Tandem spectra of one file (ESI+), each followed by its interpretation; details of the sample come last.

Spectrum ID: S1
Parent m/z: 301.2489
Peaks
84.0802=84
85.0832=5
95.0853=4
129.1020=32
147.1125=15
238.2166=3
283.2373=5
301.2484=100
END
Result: Tentatively Lys-C10:0, CCCCCCCCCC(=O)NC(CCCCN)C(=O)O (C16H32N2O3, [M+H]+). (p = 0.64). It comes off at 434 s.
Structure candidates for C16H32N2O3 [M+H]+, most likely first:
- Lys-C10:0, CCCCCCCCCC(=O)NC(CCCCN)C(=O)O: 0.64
- something else: 0.36
Annotated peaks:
- 84.0802 = C5H10N+
- 95.0853 = C7H11+
- 129.1020 = C6H13N2O+
- 147.1125 = C6H15N2O2+
- 238.2166 = C15H28NO+ loss of CH5NO2
- 283.2373 = C16H31N2O2+ loss of H2O
- 301.2484 = precursor

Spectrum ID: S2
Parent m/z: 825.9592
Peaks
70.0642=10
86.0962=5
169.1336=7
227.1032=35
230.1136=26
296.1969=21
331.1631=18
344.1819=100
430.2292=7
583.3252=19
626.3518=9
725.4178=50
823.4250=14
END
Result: Fragments with one fitting formula: 86.0962 C5H12N+, 70.0642 C4H8N+. It comes off at 437 s.

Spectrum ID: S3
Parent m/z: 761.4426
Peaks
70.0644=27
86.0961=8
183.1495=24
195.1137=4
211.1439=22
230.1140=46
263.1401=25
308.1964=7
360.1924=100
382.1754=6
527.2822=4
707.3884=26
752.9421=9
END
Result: Fragments with one fitting formula: 86.0961 C5H12N+, 70.0644 C4H8N+. Possible markers: 70.0644 (proline immonium). It comes off at 439 s.

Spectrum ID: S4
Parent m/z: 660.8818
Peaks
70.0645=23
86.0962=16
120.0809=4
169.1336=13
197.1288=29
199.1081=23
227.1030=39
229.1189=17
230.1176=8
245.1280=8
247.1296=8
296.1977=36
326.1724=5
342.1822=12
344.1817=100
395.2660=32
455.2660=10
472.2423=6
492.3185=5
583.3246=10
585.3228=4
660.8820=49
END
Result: Fragments with one fitting formula: 86.0962 C5H12N+, 70.0645 C4H8N+. Possible markers: 86.0962 (leucine or isoleucine immonium), 70.0645 (proline immonium). It comes off at 439 s.

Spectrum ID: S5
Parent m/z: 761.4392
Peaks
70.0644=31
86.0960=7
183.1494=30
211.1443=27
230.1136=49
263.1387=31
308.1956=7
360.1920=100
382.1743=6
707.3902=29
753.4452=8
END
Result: Fragments with one fitting formula: 86.0960 C5H12N+, 70.0644 C4H8N+. Possible markers: 70.0644 (proline immonium). It comes off at 441 s.

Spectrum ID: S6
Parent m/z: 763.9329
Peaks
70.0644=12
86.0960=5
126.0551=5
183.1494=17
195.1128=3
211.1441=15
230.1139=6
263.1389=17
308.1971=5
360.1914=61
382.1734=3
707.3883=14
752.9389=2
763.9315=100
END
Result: Fragments with one fitting formula: 86.0960 C5H12N+, 70.0644 C4H8N+. Possible markers: 70.0644 (proline immonium). It comes off at 444 s.

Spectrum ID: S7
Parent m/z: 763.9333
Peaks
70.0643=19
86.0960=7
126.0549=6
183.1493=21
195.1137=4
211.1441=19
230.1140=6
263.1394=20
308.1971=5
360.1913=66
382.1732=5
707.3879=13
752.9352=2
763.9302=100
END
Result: Fragments with one fitting formula: 86.0960 C5H12N+, 70.0643 C4H8N+. Possible markers: 70.0643 (proline immonium). It comes off at 445 s.

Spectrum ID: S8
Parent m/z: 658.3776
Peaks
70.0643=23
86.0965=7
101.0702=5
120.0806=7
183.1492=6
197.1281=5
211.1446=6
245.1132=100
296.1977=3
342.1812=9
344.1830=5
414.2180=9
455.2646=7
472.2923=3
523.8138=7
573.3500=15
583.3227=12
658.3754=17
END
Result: Fragments with one fitting formula: 86.0965 C5H12N+, 70.0643 C4H8N+. Possible markers: 70.0643 (proline immonium). It comes off at 446 s.

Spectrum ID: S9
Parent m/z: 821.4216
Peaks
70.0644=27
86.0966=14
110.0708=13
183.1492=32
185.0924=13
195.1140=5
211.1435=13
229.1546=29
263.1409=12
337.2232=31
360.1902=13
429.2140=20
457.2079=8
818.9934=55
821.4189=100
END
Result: Fragments with one fitting formula: 86.0966 C5H12N+, 70.0644 C4H8N+. Possible markers: 86.0966 (leucine or isoleucine immonium), 70.0644 (proline immonium). It comes off at 446 s.

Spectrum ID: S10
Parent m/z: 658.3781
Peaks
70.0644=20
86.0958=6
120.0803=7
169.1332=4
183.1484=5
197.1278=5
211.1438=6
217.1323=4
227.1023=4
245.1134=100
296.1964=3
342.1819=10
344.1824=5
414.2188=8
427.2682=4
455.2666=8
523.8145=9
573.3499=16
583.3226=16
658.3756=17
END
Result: Fragments with one fitting formula: 86.0958 C5H12N+, 70.0644 C4H8N+. Possible markers: 70.0644 (proline immonium). It comes off at 447 s.

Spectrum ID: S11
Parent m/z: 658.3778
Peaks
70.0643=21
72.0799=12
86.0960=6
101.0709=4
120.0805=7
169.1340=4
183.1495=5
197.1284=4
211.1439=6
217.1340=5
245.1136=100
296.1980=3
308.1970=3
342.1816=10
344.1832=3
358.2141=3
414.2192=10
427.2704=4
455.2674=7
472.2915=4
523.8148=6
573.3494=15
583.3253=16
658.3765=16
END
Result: Fragments with one fitting formula: 86.0960 C5H12N+, 72.0799 C4H10N+, 70.0643 C4H8N+. Possible markers: 70.0643 (proline immonium). It comes off at 448 s.

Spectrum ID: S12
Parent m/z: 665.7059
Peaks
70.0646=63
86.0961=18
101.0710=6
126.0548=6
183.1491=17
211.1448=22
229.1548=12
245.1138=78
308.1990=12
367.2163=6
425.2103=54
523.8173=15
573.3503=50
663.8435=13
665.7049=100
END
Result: Fragments with one fitting formula: 101.0710 C4H9N2O+, 86.0961 C5H12N+, 70.0646 C4H8N+. Possible markers: 86.0961 (leucine or isoleucine immonium), 70.0646 (proline immonium). It comes off at 449 s.

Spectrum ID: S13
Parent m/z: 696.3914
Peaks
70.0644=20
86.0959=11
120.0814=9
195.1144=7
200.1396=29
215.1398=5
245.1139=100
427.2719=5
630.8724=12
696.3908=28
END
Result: Fragments with one fitting formula: 120.0814 C8H10N+, 86.0959 C5H12N+, 70.0644 C4H8N+. Possible markers: 70.0644 (proline immonium). Candidate ion formulas, none certain: C34H59NNaO12+, score 0.19. It comes off at 450 s.

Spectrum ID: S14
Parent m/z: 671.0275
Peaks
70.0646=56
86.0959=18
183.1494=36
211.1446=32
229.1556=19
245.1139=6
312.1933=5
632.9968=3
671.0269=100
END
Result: Fragments with one fitting formula: 86.0959 C5H12N+, 70.0646 C4H8N+. Possible markers: 86.0959 (leucine or isoleucine immonium), 70.0646 (proline immonium). It comes off at 451 s.

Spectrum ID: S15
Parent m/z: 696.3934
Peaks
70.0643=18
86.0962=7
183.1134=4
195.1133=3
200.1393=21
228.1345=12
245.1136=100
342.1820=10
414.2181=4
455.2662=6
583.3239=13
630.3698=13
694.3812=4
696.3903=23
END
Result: Fragments with one fitting formula: 86.0962 C5H12N+, 70.0643 C4H8N+. Possible markers: 70.0643 (proline immonium). It comes off at 452 s.

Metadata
Organism: Burkholderia dolosa
MS platform: impact II
Preparation in this study: Culture extracts by ethyl acetate or SPE, LC-MS/MS on a Bruker impact II QTOF, centroided mzXML, feature-based molecular networking with MZmine 2.
This injection: strain: AU0645; time: 48 h; extract: solid-phase extraction; medium: LB
Study: Molecular Networking Example Dataset - Burkholderia LB
Repository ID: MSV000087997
